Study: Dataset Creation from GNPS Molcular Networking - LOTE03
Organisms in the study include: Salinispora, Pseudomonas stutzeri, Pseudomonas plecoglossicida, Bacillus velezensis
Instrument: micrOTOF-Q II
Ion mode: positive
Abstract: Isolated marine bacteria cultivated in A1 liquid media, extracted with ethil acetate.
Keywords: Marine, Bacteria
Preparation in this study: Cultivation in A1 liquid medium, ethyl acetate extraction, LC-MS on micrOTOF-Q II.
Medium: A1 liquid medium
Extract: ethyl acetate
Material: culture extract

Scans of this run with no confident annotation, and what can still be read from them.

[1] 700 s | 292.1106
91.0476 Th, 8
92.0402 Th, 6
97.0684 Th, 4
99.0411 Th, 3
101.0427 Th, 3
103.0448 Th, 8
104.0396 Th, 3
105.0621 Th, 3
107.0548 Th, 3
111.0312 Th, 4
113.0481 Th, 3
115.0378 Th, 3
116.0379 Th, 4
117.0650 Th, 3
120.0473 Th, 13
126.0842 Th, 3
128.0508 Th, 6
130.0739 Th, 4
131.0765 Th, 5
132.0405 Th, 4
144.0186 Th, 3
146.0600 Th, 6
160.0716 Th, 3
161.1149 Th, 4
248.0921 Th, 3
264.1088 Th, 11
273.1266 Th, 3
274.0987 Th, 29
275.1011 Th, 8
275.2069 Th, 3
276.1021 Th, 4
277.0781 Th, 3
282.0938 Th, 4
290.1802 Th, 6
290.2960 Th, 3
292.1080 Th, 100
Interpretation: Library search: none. No confident formula. Neutral losses: H2O to 274.0987. Low-mass fragments fit 117.0650 C4H9N2O2+.

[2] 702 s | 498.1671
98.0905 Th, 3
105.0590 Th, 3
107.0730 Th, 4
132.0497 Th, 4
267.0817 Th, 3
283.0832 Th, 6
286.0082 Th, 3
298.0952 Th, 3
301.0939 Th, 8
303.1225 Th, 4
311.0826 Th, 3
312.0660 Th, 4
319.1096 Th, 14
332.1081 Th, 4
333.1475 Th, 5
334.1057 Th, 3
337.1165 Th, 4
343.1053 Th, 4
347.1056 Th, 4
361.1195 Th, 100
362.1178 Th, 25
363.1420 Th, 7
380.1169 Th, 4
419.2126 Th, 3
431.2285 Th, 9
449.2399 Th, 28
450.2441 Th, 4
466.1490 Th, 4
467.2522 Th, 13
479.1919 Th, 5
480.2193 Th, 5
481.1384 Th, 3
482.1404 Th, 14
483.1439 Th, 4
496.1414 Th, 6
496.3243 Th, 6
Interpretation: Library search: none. Formula candidates: C22H28NO12+ (64% of fragment height).

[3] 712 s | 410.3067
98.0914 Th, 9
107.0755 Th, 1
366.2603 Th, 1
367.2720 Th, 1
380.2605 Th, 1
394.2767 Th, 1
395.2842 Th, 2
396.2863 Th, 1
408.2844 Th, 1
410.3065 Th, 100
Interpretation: Likely formula C27H39NO2 ([M+H]+, ion C27H40NO2+).

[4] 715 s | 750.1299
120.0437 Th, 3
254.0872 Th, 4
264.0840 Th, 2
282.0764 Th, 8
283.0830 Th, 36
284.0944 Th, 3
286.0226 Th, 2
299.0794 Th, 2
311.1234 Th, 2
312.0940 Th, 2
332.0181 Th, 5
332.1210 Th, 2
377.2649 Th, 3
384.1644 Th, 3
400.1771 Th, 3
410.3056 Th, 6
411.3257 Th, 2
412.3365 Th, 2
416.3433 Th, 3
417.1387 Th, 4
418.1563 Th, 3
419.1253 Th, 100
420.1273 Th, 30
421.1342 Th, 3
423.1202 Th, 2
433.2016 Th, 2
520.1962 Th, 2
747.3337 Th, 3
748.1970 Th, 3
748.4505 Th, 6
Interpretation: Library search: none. Formula candidates: C35H28NO18+ (79% of fragment height).

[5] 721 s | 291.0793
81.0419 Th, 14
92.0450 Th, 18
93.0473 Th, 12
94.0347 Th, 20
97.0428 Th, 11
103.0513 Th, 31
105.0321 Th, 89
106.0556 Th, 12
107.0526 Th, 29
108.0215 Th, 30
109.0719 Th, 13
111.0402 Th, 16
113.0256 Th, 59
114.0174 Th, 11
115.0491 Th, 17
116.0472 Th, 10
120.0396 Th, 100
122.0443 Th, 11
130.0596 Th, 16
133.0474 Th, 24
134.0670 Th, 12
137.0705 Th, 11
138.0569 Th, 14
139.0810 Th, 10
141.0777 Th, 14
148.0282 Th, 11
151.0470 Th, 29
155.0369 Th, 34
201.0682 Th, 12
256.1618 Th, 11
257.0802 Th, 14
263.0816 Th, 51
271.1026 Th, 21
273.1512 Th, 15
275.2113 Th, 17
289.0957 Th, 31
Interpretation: Tentative composition C17H11N2O3+. This ion alone may not settle the call.

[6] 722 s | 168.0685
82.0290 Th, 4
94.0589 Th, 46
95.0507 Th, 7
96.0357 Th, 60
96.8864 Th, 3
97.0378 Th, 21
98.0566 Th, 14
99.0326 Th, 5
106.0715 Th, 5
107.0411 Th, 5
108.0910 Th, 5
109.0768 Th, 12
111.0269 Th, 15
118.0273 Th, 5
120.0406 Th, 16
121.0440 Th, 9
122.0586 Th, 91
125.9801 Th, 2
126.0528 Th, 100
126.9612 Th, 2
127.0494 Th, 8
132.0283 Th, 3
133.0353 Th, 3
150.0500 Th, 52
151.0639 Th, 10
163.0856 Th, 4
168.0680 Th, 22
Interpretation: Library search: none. No confident formula. Low-mass fragments fit 95.0507 C6H7O+.

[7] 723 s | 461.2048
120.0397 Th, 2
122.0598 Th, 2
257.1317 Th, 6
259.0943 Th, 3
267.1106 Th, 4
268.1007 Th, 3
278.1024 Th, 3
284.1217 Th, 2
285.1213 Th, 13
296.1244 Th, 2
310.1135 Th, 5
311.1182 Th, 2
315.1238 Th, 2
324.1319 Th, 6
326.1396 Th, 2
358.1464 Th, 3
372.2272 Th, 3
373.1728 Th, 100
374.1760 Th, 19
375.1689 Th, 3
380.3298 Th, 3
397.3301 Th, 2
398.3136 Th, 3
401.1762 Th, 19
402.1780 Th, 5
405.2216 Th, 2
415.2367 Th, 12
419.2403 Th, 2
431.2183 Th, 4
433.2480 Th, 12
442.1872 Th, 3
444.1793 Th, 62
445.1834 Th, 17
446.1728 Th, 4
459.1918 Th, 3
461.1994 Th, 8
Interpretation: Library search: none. Formula candidates: C25H30N2NaO5+ (72% of fragment height). Neutral losses: NH3 to 444.1793.

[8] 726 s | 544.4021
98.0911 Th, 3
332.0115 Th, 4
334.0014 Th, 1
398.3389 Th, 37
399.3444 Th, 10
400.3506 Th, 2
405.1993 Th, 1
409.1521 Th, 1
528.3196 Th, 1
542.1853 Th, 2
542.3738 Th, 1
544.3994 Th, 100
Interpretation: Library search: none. Formula candidates: C33H54NO5+ (45% of fragment height). Neutral losses: C6H10O4 to 398.3389.

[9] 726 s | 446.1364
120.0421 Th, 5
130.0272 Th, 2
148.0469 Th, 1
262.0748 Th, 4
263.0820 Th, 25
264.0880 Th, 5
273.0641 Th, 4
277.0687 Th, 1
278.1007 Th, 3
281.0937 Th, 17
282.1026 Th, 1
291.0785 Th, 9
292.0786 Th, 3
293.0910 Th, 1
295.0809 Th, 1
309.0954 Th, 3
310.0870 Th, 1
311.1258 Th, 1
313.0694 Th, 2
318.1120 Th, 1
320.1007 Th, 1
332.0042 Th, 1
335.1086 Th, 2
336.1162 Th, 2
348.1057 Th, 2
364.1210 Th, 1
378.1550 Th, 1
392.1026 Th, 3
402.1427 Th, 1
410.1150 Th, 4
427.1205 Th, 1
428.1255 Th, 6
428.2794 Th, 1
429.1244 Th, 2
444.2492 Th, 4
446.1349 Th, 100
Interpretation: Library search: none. Formula candidates: C24H20N3O6+ (89% of fragment height); C22H25NO7P+ (92% of fragment height). Neutral losses: H2O to 428.1255, 2 H2O to 410.1150, 3 H2O to 392.1026.

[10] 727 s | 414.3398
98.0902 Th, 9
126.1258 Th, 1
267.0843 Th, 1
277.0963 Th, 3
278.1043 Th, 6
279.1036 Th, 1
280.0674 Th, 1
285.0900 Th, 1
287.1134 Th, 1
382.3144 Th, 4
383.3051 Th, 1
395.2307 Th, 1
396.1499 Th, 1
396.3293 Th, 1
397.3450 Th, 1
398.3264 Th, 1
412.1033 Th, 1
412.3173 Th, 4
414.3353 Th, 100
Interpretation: Ion formula C27H44NO2+; adduct and structure open. This scan alone may not settle the call.

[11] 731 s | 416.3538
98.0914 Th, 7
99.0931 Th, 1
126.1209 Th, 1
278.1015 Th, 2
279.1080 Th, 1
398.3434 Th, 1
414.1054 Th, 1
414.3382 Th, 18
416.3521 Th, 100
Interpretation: Ion formula C27H46NO2+; adduct and structure open.

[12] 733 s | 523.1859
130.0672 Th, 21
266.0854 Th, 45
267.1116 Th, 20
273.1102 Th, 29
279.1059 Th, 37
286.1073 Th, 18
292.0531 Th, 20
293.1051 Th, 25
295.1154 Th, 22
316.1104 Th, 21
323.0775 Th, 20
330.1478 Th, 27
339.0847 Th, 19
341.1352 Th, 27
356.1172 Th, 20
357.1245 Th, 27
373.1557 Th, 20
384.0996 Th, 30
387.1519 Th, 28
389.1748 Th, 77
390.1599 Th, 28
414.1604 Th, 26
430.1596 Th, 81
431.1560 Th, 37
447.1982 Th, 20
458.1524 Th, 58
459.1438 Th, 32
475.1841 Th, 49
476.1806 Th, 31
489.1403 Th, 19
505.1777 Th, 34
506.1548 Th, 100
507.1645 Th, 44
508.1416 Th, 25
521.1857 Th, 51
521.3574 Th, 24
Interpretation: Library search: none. No confident formula. Neutral losses: NH3 to 506.1548, CH4S to 475.1841.

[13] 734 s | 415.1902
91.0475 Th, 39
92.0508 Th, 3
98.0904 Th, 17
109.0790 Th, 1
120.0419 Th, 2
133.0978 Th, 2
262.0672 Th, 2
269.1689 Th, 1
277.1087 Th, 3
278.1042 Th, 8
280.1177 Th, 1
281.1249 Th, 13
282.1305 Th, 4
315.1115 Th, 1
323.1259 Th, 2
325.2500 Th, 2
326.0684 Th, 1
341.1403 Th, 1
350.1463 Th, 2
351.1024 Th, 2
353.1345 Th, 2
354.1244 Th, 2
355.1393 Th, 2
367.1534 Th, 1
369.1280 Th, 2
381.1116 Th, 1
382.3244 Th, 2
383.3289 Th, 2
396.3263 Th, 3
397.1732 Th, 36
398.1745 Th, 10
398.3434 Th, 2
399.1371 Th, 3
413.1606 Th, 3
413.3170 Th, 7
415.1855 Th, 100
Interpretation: Tentative composition C22H27N2O6+. This scan alone may not settle the call.

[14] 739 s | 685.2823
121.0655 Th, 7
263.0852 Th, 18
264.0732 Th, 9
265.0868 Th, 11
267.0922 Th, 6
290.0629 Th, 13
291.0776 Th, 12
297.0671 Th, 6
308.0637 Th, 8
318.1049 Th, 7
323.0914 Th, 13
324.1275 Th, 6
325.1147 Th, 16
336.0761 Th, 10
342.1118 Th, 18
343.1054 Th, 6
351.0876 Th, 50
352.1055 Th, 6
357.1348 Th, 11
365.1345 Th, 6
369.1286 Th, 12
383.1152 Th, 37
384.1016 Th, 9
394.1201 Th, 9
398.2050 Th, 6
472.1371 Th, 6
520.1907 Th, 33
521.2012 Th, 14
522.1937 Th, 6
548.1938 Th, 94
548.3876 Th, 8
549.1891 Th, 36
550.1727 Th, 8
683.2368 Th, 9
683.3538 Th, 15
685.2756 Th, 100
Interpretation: [M+H]+ of C38H40N2O10; best candidate, uncertain: COc1cc(C2c3c(cc(OC)c(O)c3OC)C=C(C(=O)NCCc3ccc(O)cc3)C2C(=O)NCCc2ccc(O)cc2)cc(OC)c1O.
Assigned peaks: 685.2756 C38H41N2O10+ (precursor) | 550.1727 C29H28NO10+ | 548.1938 C30H30NO9+ | 520.1907 C36H26NO3+ | 383.1152 C21H19O7+ | 357.1348 C20H21O6+ | 351.0876 C20H15O6+ | 342.1118 C22H16NO3+ | 325.1147 C12H21O10+ | 324.1275 C12H22NO9+ | 323.0914 C19H15O5+ | 308.0637 C10H14NO10+ | 291.0776 C17H11N2O3+ | 267.0922 C19H11N2+ | 265.0868 C17H13O3+ | 264.0732 C9H14NO8+ | 121.0655 C8H9O+
Structure candidates for C38H40N2O10 [M+H]+, most likely first: COc1cc(C2c3c(cc(OC)c(O)c3OC)C=C(C(=O)NCCc3ccc(O)cc3)C2C(=O)NCCc2ccc(O)cc2)cc(OC)c1O (0.52) | other (0.48)

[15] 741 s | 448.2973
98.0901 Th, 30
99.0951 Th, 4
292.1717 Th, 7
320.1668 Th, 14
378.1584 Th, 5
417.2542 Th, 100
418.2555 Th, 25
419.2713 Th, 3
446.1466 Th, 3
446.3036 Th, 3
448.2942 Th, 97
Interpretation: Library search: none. Formula candidates: C28H38N3O2+ (51% of fragment height). Neutral losses: CH5N to 417.2542.
